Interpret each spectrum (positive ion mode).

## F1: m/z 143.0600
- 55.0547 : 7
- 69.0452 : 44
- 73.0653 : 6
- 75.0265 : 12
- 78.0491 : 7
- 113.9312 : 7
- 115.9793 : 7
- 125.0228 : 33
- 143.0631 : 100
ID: Low-mass fragments fit 69.0452 C3H5N2+. Eluted at 11.4 min.

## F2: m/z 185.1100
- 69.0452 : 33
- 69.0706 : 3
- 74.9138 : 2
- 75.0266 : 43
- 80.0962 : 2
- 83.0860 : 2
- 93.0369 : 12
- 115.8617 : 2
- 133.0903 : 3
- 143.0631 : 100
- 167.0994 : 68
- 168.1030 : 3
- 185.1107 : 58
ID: Neutral losses: H2O to 167.0994, C3H6 to 143.0631. Low-mass fragments fit 69.0452 C3H5N2+. Eluted at 11.4 min.

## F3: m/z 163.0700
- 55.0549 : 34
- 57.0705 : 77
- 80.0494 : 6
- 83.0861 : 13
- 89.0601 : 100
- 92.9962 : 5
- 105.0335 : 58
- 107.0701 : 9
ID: Low-mass fragments fit 89.0601 C4H9O2+. Possible markers: 89.0601 (polyethylene glycol unit). Eluted at 11.4 min.

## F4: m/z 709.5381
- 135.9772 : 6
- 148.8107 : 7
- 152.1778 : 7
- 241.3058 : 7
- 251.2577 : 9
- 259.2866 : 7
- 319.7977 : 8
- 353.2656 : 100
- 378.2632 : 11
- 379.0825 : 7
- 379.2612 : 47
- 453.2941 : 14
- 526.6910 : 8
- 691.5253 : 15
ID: Neutral losses: H2O to 691.5253. Tentative formulas, best first: C40H73N2O8+, score 0.12. Eluted at 11.4 min.

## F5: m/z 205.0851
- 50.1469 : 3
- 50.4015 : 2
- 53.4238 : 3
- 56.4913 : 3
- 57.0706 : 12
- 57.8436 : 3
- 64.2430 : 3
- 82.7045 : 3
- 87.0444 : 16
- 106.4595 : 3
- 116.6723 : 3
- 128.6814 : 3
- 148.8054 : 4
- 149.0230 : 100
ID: [M+H-H2O]+ of C12H14O4; best candidate, uncertain: Monobutyl phthalate, CCCCOC(=O)c1ccccc1C(=O)O. (p = 0.66). Eluted at 11.4 min.
Assigned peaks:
  57.0706 C4H9+
  87.0444 C4H7O2+
  149.0230 C8H5O3+
Candidates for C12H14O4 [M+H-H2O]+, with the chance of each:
  Monobutyl phthalate, CCCCOC(=O)c1ccccc1C(=O)O: 0.66
  none of these: 0.34

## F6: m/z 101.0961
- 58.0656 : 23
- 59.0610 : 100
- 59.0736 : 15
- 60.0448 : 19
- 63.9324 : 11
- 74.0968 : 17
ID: Best ion formula, uncertain: C6H13O+. A better scan would help confirm this. Much of the strong signal is not assigned to this ion. Eluted at 11.5 min.

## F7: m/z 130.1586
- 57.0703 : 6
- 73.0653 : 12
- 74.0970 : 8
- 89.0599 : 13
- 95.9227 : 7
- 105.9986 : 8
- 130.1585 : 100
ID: Composition C8H20N+; not identified further. Eluted at 11.5 min.

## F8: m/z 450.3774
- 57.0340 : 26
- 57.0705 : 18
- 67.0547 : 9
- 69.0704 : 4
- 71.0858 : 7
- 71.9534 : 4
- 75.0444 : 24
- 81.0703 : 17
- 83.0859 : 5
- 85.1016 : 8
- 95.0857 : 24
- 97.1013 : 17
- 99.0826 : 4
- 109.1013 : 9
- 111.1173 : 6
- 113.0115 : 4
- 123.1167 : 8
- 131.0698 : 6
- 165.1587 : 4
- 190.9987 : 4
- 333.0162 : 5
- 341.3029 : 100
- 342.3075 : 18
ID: [M+NH4]+ of C24H48O6; a weak lead is 3-(2,3-Dihydroxypropoxy)-2-hydroxypropyl stearate, CCCCCCCCCCCCCCCCCC(=O)OCC(O)COCC(O)CO or something close to it. (p = 0.52). Eluted at 11.5 min.
Assigned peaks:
  57.0340 C3H5O+
  57.0705 C4H9+
  67.0547 C5H7+
  69.0704 C5H9+
  71.0858 C5H11+
  75.0444 C3H7O2+
  81.0703 C6H9+
  83.0859 C6H11+
  85.1016 C6H13+
  95.0857 C7H11+
  97.1013 C7H13+
  109.1013 C8H13+
  111.1173 C8H15+
  123.1167 C9H15+
  131.0698 C6H11O3+
  341.3029 C21H41O3+
Candidates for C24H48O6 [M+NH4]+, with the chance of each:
  3-(2,3-Dihydroxypropoxy)-2-hydroxypropyl stearate, CCCCCCCCCCCCCCCCCC(=O)OCC(O)COCC(O)CO: 0.27
  CCCCCCCCCCCCCCCCCC(=O)OC(CO)COCC(O)CO: 0.08
  CC(C)CCCCCCCCCCCCCCC(=O)OCC(O)COCC(O)CO: 0.04
  none of these: 0.61

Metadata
Listed for the study as a whole: Bacteria, Fungi
MS platform: Q Exactive Plus
Material: building material coupon swab
Setting: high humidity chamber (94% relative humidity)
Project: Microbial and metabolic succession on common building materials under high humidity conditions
